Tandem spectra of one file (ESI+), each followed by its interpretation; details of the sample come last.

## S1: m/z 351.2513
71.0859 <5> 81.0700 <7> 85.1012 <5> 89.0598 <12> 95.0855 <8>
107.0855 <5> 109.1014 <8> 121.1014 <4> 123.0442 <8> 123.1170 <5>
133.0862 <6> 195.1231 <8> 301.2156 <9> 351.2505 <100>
Ion C19H36NaO4+, likely [M+Na]+ of C19H36O4; structure open. Another ion of the same compound would help confirm this. Confidence 0.88. Elutes at 5.2 min.
Fragment ions: 71.0859 C5H11+; 81.0700 C6H9+; 85.1012 C6H13+; 95.0855 C7H11+; 107.0855 C8H11+; 109.1014 C8H13+; 123.0442 C7H7O2+; 123.1170 C9H15+; 351.2505 C19H36NaO4+ (precursor)

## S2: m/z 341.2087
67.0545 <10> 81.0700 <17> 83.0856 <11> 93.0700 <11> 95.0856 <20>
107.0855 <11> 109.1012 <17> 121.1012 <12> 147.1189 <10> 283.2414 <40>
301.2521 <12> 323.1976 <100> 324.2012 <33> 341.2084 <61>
Ion C20H30NaO3+, likely [M+Na]+ of C20H30O3; structure open. This scan alone may not settle the call. Confidence 0.74. Elutes at 5.3 min.
Fragment ions: 67.0545 C5H7+; 81.0700 C6H9+; 83.0856 C6H11+; 93.0700 C7H9+; 95.0856 C7H11+; 107.0855 C8H11+; 109.1012 C8H13+; 323.1976 C20H28NaO2+ (loss of H2O); 341.2084 C20H30NaO3+ (precursor)

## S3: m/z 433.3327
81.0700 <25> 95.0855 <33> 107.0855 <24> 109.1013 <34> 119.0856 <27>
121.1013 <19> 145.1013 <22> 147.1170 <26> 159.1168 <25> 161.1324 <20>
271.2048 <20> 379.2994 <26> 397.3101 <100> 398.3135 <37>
Tentatively trihydroxycholestanoic acid, CC(CCCC(C)C1CCC2C3C(O)CC4CC(O)CCC4(C)C3CC(O)C12C)C(=O)O or a related isomer (C27H46O5, [M+H-H2O]+). Likely class: Steroids and steroid derivatives. Confidence 0.51. Elutes at 5.3 min.
Ranked candidates: 5% 3beta,4beta-dihydroxycholest-5-en-26-oate, CC(CCCC(C)C1CCC2C3CC=C4C(O)C(O)CCC4(C)C3CCC12C)C(=O)O as [M+H]+; 4% trihydroxycholestanoic acid, CC(CCCC(C)C1CCC2C3C(O)CC4CC(O)CCC4(C)C3CC(O)C12C)C(=O)O as [M+H-H2O]+; 3% CC(CCCC(C)C1CC(O)C2C3C(O)CC4CC(O)CCC4(C)C3CCC12C)C(=O)O as [M+H-H2O]+; 3% CC(CCCC(C)C1C(O)CC2C3C(O)CC4CC(O)CCC4(C)C3CCC21C)C(=O)O as [M+H-H2O]+; 85% something else
Fragment ions: 81.0700 C6H9+; 95.0855 C7H11+; 107.0855 C8H11+; 109.1013 C8H13+; 119.0856 C9H11+; 145.1013 C11H13+; 147.1170 C11H15+; 159.1168 C12H15+; 161.1324 C12H17+; 271.2048 C19H27O+ (loss of C8H18O3); 379.2994 C27H39O+ (loss of 3 H2O); 397.3101 C27H41O2+ (loss of 2 H2O)

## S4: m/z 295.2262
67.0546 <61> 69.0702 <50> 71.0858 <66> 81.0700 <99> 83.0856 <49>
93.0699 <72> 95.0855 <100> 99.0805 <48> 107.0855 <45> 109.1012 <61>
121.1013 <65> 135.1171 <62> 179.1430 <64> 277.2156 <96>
Ion C18H31O3+, likely [M+H]+ of C18H30O3; structure open. Confidence 0.82. Elutes at 5.3 min.
Fragment ions: 67.0546 C5H7+; 69.0702 C5H9+; 71.0858 C5H11+; 81.0700 C6H9+; 83.0856 C6H11+; 93.0699 C7H9+; 95.0855 C7H11+; 99.0805 C6H11O+ (loss of C12H20O2); 107.0855 C8H11+ (loss of C10H20O3); 109.1012 C8H13+ (loss of C10H18O3); 135.1171 C10H15+ (loss of C8H16O3); 179.1430 C12H19O+ (loss of C6H12O2); 277.2156 C18H29O2+ (loss of H2O)

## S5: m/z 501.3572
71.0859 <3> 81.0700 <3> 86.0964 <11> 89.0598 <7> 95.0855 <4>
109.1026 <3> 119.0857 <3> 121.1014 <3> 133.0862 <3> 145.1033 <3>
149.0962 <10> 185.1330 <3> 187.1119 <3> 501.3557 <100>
Low-mass fragments fit 119.0857 C9H11+, 95.0855 C7H11+, 89.0598 C4H9O2+, 86.0964 C5H12N+, 81.0700 C6H9+, 71.0859 C5H11+. Elutes at 5.3 min.

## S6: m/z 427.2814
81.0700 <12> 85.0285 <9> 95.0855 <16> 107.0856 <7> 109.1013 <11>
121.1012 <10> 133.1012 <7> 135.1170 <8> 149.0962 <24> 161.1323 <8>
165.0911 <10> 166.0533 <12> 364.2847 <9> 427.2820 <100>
Ion C25H40NaO4+, likely [M+Na]+ of C25H40O4; structure open. Confidence 0.75. Elutes at 5.3 min.
Fragment ions: 81.0700 C6H9+; 85.0285 C4H5O2+; 95.0855 C7H11+; 107.0856 C8H11+; 109.1013 C8H13+; 133.1012 C10H13+; 135.1170 C10H15+; 149.0962 C10H13O+; 161.1323 C12H17+; 165.0911 C10H13O2+; 427.2820 C25H40NaO4+ (precursor)

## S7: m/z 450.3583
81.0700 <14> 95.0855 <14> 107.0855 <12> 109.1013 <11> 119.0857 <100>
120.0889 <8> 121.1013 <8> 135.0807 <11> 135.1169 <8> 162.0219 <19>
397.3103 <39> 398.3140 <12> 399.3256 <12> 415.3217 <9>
Ion C27H48NO4+, likely [M+NH4]+ of C27H44O4; structure open. Confidence 0.71. Elutes at 5.3 min.
Ranked candidates for C27H44O4 [M+NH4]+: 16% Calcitetrol, C=C1C(=CC=C2CCCC3(C)C2CCC3C(C)CCC(O)C(C)(C)O)CC(O)CC1O; 6% 3beta,7alpha-Dihydroxy-5-cholestenoate, CC(CCCC(C)C1CCC2C3C(O)C=C4CC(O)CCC4(C)C3CCC12C)C(=O)O; 4% 1alpha,23S,25-trihydroxycholecalciferol, C=C1C(=CC=C2CCCC3(C)C2CCC3C(C)CC(O)CC(C)(C)O)CC(O)CC1O; 3% 1-alpha-25,26-dihydroxy-vitamin D3, C=C1C(=CC=C2CCCC3(C)C2CCC3C(C)CCCC(C)(O)CO)CC(O)CC1O; 71% something else
Fragment ions: 81.0700 C6H9+; 95.0855 C7H11+; 107.0855 C8H11+; 109.1013 C8H13+; 119.0857 C9H11+; 135.0807 C9H11O+; 135.1169 C10H15+; 397.3103 C27H41O2+ (loss of 2 H2O + NH3); 415.3217 C27H43O3+ (loss of H2O + NH3)

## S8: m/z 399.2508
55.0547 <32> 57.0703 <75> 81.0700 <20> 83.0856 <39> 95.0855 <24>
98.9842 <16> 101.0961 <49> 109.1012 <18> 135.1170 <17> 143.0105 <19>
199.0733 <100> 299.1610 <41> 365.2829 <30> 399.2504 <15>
Tentatively Tri(butoxyethyl)phosphate, CCCCOCCOP(=O)(OCCOCCCC)OCCOCCCC (C18H39O7P, [M+H]+). Confidence 0.56. Elutes at 5.3 min.
Ranked candidates for C18H39O7P [M+H]+: 56% Tri(butoxyethyl)phosphate, CCCCOCCOP(=O)(OCCOCCCC)OCCOCCCC; 3% tris[2-(2-methylpropoxy)ethyl] phosphate, CC(C)COCCOP(=O)(OCCOCC(C)C)OCCOCC(C)C; 41% something else
Fragment ions: 55.0547 C4H7+; 57.0703 C4H9+; 81.0700 C6H9+; 83.0856 C6H11+; 95.0855 C7H11+; 98.9842 H4O4P+; 101.0961 C6H13O+; 109.1012 C8H13+; 135.1170 C10H15+; 143.0105 C2H8O5P+; 199.0733 C6H16O5P+; 299.1610 C12H28O6P+ (loss of C6H12O); 399.2504 C18H40O7P+ (precursor)

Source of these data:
Organism or sample type: Mus musculus
Instrument: Q-Exactive
Study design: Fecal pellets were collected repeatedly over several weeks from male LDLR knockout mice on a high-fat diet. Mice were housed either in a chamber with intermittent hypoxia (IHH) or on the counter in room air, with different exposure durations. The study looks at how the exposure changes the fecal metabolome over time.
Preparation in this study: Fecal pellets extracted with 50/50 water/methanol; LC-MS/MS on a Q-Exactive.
Dose: 4 weeks
Material: feces
Extract: 50/50 water/methanol
Time: collection 2
Treatment: room air control
Genotype: LDLR knockout
Latitude and longitude as deposited: 32.84 N, 117.26 W
Medium: high-fat diet
Setting: On counter
Cage: 11
Study: Mouse Fecal Metabolites
MassIVE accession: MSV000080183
